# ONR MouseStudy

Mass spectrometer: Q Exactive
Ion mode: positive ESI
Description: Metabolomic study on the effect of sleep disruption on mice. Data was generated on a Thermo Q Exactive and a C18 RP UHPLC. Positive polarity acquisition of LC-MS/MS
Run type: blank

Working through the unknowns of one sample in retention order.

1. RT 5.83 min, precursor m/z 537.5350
> 50 %	282.278 [C18H36NO+]
20–50 %	281.295 [C18H37N2+]	283.282	299.305 [C18H39N2O+]
5–20 %	537.535 [precursor]
≤ 5 %	184.889	300.309
-> Tentatively N-[2-(hexadecanoylamino)ethyl]hexadecanamide, CCCCCCCCCCCCCCCC(=O)NCCNC(=O)CCCCCCCCCCCCCCC or a related isomer (C34H68N2O2, [M+H]+). Likely class: Fatty Acyls. Confidence 0.51.
Candidates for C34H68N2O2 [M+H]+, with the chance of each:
  N-[2-(hexadecanoylamino)ethyl]hexadecanamide, CCCCCCCCCCCCCCCC(=O)NCCNC(=O)CCCCCCCCCCCCCCC: 0.40
  not listed: 0.60

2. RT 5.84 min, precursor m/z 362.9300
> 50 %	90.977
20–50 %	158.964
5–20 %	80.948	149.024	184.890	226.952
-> Likely inorganic or metal-containing ion. Confidence 0.80.

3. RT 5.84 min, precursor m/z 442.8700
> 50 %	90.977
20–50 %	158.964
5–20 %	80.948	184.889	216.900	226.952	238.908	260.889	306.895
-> Likely inorganic or metal-containing ion. Confidence 0.80.

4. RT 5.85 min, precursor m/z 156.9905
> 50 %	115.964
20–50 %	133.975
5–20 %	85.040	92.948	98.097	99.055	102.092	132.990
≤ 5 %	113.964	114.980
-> Unassigned.

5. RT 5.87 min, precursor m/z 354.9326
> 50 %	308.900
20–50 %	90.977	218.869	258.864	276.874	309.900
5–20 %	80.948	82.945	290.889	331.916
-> Likely inorganic or metal-containing ion. Confidence 0.80.

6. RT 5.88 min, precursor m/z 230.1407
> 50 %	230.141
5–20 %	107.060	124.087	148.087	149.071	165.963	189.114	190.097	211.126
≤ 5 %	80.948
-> Ion formula probably C12H16N5+.

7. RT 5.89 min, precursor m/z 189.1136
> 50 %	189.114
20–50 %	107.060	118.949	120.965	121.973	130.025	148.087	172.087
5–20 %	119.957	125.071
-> Ion formula probably C10H13N4+. This scan alone may not settle the call.

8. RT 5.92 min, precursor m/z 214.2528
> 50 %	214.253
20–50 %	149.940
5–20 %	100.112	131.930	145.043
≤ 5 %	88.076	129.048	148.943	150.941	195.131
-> Ion formula probably C14H32N+.

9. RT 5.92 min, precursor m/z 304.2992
> 50 %	91.054 [C7H7+]	304.299 [precursor]
20–50 %	212.238 [C14H30N+ (C7H8 lost)]
5–20 %	90.977	92.058	107.967
≤ 5 %	80.948	133.930	184.889	213.241
-> Benzododecinium, CCCCCCCCCCCC[N+](C)(C)Cc1ccccc1 or a close isomer (C21H38N, [M]+). Likely class: Benzene and substituted derivatives. This scan alone may not settle the call. Confidence 0.90.
Candidates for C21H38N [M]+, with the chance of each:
  Benzododecinium, CCCCCCCCCCCC[N+](C)(C)Cc1ccccc1: 0.90
  not listed: 0.10

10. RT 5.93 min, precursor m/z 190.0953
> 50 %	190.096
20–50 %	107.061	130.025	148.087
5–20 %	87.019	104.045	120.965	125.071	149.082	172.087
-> No annotation.

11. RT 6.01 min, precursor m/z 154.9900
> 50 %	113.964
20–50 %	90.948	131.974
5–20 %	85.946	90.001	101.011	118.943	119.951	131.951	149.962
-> Likely inorganic or metal-containing ion. Confidence 0.80.

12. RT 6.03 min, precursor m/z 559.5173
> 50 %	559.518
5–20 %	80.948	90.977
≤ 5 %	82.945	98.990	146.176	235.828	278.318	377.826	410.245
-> Likely inorganic or metal-containing ion. This scan alone may not settle the call. Confidence 0.78.

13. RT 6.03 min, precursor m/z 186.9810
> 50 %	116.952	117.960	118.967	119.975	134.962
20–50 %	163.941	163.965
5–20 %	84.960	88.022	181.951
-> Likely inorganic or metal-containing ion. Confidence 0.80.

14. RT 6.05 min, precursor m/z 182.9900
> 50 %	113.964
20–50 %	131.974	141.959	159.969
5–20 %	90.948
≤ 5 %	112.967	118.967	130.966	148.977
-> Likely inorganic or metal-containing ion. Confidence 0.80.

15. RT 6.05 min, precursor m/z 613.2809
> 50 %	337.254	462.267
20–50 %	126.022 [C2H8NO3S+]	463.271	480.276
5–20 %	80.948	208.065 [C7H14NO4S+]	227.144 [C16H19O+]	319.242	498.289 [C23H48NO6S2+]
-> Tentatively 3-Sulfocholyltaurine, CC(CCC(=O)NCCS(=O)(=O)O)C1CCC2C3C(O)CC4CC(OS(=O)(=O)O)CCC4(C)C3CC(O)C12C or a related isomer (C26H45NO10S2, [M+NH4]+). Likely class: Steroids and steroid derivatives. Confidence 0.52.
Candidates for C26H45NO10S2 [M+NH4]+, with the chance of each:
  3-Sulfocholyltaurine, CC(CCC(=O)NCCS(=O)(=O)O)C1CCC2C3C(O)CC4CC(OS(=O)(=O)O)CCC4(C)C3CC(O)C12C: 0.14
  CC(CCC(=O)NCCS(=O)(=O)O)C1CCC2C3C(OS(=O)(=O)O)CC4CC(O)CCC4(C)C3CC(O)C12C: 0.14
  CC(CCC(=O)NCCS(=O)(=O)O)C1CCC2C3C(O)CC4CC(O)CCC4(C)C3CC(OS(=O)(=O)O)C12C (in silico): 0.03
  not listed: 0.69
